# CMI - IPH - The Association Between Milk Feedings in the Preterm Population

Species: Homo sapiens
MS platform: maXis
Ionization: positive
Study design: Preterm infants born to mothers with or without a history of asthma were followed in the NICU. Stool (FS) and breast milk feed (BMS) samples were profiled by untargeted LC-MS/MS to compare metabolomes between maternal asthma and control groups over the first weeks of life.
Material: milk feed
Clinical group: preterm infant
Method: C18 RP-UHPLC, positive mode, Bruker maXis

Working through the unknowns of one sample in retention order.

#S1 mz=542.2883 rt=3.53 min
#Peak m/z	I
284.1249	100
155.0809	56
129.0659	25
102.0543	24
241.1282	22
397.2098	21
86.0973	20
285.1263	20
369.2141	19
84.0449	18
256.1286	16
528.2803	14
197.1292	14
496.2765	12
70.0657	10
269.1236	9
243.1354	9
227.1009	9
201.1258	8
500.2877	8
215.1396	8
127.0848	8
Small ions: 129.0659 C5H9N2O2+, 102.0543 C4H8NO2+, 86.0973 C5H12N+. Often a marker: 86.0973 (leucine or isoleucine immonium); isomers are possible. No confident formula. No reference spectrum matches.

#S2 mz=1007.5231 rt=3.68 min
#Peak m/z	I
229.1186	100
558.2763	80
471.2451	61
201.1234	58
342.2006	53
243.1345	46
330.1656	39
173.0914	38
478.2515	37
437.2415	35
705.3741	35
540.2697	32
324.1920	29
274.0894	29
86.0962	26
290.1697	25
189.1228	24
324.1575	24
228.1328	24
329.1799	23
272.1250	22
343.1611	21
Small ions: 173.0914 C7H13N2O3+, 86.0962 C5H12N+. Often a marker: 86.0962 (leucine or isoleucine immonium); isomers are possible. No confident formula. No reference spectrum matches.

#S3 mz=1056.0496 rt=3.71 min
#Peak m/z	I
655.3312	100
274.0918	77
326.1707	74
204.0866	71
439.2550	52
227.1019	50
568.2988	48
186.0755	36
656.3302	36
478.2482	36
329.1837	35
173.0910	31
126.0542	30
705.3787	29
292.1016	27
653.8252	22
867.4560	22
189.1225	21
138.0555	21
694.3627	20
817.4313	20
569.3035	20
Small ions: 138.0555 C7H8NO2+. No confident formula. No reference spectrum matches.

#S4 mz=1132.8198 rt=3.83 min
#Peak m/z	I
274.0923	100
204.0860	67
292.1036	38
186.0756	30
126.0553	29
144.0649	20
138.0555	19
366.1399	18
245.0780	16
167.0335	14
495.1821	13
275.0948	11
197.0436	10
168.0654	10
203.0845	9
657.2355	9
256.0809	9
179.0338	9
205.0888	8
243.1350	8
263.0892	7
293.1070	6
Small ions: 144.0649 C6H10NO3+, 138.0555 C7H8NO2+, 126.0553 C6H8NO2+. No confident formula. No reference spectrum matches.

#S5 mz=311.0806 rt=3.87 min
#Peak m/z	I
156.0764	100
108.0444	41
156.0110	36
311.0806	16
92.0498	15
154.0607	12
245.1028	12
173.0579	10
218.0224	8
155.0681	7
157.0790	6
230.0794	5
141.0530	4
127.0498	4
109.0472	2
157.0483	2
[M+H]+ of C12H14N4O4S, probably Sulfadimethoxine, COc1cc(NS(=O)(=O)c2ccc(N)cc2)nc(OC)n1. Class: Benzene and substituted derivatives.
Ranked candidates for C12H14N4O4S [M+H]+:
0.79 Sulfadimethoxine, COc1cc(NS(=O)(=O)c2ccc(N)cc2)nc(OC)n1
0.09 sulphamoprine, COc1cc(OC)nc(NS(=O)(=O)c2ccc(N)cc2)n1
0.05 Sulfadoxine, COc1ncnc(NS(=O)(=O)c2ccc(N)cc2)c1OC
0.07 not listed

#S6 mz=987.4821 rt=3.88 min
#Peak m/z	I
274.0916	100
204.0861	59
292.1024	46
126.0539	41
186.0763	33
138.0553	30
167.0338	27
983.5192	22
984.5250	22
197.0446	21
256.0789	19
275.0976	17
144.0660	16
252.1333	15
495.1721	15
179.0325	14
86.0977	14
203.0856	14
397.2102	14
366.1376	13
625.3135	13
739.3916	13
Small ions: 144.0660 C6H10NO3+, 138.0553 C7H8NO2+. No confident formula. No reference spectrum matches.

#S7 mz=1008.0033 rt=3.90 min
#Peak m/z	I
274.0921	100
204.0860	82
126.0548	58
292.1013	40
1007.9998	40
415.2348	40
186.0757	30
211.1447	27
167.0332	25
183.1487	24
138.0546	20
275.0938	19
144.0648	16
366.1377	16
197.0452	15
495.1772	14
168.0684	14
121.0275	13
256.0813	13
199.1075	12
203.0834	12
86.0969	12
Small ions: 86.0969 C5H12N+. No confident formula. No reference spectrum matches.

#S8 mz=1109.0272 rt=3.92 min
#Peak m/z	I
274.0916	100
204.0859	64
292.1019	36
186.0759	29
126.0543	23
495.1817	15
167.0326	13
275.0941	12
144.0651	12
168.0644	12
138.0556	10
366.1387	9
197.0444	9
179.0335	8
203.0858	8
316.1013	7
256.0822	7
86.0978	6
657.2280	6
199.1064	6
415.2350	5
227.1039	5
Small ions: 144.0651 C6H10NO3+, 138.0556 C7H8NO2+. No confident formula. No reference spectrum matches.

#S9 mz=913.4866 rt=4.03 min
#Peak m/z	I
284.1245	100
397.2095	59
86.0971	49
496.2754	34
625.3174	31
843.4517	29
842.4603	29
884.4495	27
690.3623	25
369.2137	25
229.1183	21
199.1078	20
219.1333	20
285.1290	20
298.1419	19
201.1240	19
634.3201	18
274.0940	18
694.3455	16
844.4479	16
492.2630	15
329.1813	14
Small ions: 86.0971 C5H12N+. Often a marker: 86.0971 (leucine or isoleucine immonium); isomers are possible. No confident formula. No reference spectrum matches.

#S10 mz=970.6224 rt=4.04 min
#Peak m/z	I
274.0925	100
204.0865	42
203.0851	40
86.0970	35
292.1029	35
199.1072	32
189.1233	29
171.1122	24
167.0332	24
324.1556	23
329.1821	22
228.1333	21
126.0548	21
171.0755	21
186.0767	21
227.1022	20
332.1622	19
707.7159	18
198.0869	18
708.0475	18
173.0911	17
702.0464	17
Small ions: 86.0970 C5H12N+. Often a marker: 86.0970 (leucine or isoleucine immonium); isomers are possible. No confident formula. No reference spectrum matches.

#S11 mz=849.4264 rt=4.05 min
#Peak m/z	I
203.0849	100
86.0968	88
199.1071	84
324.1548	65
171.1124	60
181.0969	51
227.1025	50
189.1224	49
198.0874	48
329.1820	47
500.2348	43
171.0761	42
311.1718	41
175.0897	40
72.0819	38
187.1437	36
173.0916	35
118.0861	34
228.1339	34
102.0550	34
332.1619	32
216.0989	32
Small ions: 173.0916 C7H13N2O3+, 171.0761 C7H11N2O3+, 86.0968 C5H12N+. Often a marker: 86.0968 (leucine or isoleucine immonium); isomers are possible. No confident formula. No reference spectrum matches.

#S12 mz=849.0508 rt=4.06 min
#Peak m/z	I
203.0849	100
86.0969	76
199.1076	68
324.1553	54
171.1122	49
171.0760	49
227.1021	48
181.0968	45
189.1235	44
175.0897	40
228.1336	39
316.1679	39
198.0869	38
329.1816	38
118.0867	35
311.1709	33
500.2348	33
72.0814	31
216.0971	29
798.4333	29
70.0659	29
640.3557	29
Small ions: 171.0760 C7H11N2O3+, 118.0867 C5H12NO2+, 86.0969 C5H12N+. Often a marker: 86.0969 (leucine or isoleucine immonium); isomers are possible. No confident formula. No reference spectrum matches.

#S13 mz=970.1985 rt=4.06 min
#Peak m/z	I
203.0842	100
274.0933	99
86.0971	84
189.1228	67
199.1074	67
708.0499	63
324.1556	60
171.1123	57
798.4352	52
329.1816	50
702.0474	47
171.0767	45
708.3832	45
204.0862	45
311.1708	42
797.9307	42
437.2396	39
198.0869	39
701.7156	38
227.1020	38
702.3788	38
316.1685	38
Small ions: 171.0767 C7H11N2O3+, 86.0971 C5H12N+. Often a marker: 86.0971 (leucine or isoleucine immonium); isomers are possible. No confident formula. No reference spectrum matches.

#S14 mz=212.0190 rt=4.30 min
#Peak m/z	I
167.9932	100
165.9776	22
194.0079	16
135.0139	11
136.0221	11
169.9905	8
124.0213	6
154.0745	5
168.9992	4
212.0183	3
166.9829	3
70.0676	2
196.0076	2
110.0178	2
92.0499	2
Losses from the precursor: H2O to 194.0079, C2H6O to 165.9776. [M+H]+ of C9H9NOS2, probably 2-(1,3-benzothiazol-2-ylsulfanyl)ethanol, OCCSc1nc2ccccc2s1. Class: Benzothiazoles.
Ranked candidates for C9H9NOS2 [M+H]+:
0.73 2-(1,3-benzothiazol-2-ylsulfanyl)ethanol, OCCSc1nc2ccccc2s1
0.03 1-(1,3-benzothiazol-2-ylsulfanyl)ethanol, CC(O)Sc1nc2ccccc2s1
0.03 2-(2,1-benzothiazol-3-ylsulfanyl)ethanol, OCCSc1snc2ccccc12
0.21 not listed

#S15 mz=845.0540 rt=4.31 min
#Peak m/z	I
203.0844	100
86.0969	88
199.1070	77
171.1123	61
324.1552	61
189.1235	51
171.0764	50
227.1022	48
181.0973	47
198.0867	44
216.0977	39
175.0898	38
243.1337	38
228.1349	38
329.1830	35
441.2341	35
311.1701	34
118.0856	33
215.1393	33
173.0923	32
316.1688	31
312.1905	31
Small ions: 171.0764 C7H11N2O3+, 118.0856 C5H12NO2+, 86.0969 C5H12N+. Often a marker: 86.0969 (leucine or isoleucine immonium); isomers are possible. No confident formula. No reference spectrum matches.
